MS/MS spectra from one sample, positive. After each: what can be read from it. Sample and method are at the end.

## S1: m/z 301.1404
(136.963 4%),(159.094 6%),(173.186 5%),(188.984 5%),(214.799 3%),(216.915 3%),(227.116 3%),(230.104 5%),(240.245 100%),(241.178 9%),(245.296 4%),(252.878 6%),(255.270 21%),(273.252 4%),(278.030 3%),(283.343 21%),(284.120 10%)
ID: Tentative composition C16H22NaO4+. A better scan would help confirm this. Some main peaks are unassigned, so the spectrum may be mixed. tR 825 s.

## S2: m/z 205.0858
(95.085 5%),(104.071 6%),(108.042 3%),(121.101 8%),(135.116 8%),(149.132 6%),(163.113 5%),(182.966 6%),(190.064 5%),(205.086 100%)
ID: The ion is C12H13O3+. A better scan would help confirm this. tR 827 s.

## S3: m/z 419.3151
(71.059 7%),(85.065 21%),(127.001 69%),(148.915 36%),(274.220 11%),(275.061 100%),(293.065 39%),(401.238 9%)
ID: The ion is C26H43O4+. A better scan would help confirm this. Some main peaks are unassigned, so the spectrum may be mixed. tR 829 s.

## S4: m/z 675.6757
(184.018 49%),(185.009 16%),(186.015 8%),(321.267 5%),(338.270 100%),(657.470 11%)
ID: The ion is C44H87N2O2+. A better scan would help confirm this. tR 831 s.

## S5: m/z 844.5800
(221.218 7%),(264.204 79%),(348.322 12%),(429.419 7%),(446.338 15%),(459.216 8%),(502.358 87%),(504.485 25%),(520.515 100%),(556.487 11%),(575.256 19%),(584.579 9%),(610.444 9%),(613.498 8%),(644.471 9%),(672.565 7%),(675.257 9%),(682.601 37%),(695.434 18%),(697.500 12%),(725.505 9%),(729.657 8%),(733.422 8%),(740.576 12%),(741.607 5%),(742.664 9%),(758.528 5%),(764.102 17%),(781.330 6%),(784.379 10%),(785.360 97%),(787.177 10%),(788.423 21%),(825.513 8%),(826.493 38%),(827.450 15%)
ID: Tentative composition C49H83NO8P+. A better scan would help confirm this. tR 846 s.

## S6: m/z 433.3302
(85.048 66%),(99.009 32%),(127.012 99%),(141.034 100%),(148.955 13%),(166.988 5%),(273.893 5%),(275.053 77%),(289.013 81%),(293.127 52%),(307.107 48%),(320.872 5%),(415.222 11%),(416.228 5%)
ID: Tentative composition C27H45O4+. Some main peaks are unassigned, so the spectrum may be mixed. tR 849 s.

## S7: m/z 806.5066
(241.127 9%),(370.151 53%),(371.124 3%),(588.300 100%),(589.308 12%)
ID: Tentative composition C48H69N3NaO6+. A better scan would help confirm this. tR 852 s.

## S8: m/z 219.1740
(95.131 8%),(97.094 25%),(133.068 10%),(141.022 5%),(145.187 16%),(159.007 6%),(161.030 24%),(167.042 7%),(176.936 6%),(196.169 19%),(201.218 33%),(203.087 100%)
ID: The ion is C15H23O+. A better scan would help confirm this. Some main peaks are unassigned, so the spectrum may be mixed. tR 852 s.

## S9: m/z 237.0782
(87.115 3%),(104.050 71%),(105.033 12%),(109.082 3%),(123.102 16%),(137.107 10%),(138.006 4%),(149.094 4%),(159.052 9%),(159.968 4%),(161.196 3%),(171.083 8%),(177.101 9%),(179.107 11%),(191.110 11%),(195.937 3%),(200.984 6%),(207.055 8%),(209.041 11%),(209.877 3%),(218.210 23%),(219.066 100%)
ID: Tentative composition C12H14ClN2O+. tR 854 s.

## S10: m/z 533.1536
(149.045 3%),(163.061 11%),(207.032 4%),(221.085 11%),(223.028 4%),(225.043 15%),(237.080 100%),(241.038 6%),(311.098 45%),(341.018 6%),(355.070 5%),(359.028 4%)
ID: Candidate ion formulas, none certain: C20H29N4O11S+, score 0.26. tR 857 s.

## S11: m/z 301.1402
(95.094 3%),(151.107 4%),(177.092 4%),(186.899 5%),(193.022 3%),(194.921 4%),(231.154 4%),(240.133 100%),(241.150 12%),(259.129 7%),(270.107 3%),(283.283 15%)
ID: The ion is C16H22NaO4+. This ion alone may not settle the call. tR 860 s.

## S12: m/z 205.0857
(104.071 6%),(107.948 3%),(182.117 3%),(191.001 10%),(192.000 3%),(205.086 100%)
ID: Tentative composition C12H13O3+. tR 860 s.

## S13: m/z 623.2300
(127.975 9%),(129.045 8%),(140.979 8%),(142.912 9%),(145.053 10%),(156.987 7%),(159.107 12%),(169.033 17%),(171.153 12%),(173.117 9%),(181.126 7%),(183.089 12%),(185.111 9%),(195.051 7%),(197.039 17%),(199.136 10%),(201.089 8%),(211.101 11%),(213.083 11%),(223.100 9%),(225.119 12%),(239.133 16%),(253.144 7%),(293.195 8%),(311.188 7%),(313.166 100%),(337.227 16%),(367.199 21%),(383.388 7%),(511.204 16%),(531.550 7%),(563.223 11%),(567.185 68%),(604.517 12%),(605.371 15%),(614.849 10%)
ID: Small ions: 173.117 C9H17O3+, 129.045 C8H5N2+. tR 863 s.

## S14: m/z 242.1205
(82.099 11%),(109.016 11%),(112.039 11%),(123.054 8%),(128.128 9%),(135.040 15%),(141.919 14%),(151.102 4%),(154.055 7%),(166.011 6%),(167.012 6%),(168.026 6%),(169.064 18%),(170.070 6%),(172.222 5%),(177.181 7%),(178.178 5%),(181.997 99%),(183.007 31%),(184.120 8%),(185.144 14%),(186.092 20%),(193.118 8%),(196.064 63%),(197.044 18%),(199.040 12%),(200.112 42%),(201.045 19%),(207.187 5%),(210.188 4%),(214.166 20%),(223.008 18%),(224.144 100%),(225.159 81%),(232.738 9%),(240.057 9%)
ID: Tentative composition C12H20NO2S+. A better scan would help confirm this. Some main peaks are unassigned, so the spectrum may be mixed. tR 865 s.

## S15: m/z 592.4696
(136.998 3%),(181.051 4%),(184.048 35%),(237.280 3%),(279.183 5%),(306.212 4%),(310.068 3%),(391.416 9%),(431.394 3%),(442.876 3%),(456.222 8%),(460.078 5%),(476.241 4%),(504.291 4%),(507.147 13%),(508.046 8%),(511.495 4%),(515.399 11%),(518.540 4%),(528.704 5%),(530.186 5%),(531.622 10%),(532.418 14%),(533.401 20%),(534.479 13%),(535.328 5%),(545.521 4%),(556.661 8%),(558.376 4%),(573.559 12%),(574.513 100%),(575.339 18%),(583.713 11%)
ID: The ion is C32H67NO6P+. A better scan would help confirm this. Some main peaks are unassigned, so the spectrum may be mixed. tR 872 s.

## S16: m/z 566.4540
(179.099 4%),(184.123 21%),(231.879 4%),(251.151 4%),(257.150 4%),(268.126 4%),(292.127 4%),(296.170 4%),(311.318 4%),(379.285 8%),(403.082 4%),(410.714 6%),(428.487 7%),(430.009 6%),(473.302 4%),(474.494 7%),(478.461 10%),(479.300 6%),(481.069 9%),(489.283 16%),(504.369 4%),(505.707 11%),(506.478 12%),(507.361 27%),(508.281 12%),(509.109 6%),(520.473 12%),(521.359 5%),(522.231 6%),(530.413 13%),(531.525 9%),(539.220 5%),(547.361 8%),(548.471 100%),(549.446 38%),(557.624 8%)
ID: The ion is C30H65NO6P+. A better scan would help confirm this. Some main peaks are unassigned, so the spectrum may be mixed. tR 877 s.

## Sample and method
Organism or sample type: Homo sapiens
Instrument: LTQ Velos ETD
This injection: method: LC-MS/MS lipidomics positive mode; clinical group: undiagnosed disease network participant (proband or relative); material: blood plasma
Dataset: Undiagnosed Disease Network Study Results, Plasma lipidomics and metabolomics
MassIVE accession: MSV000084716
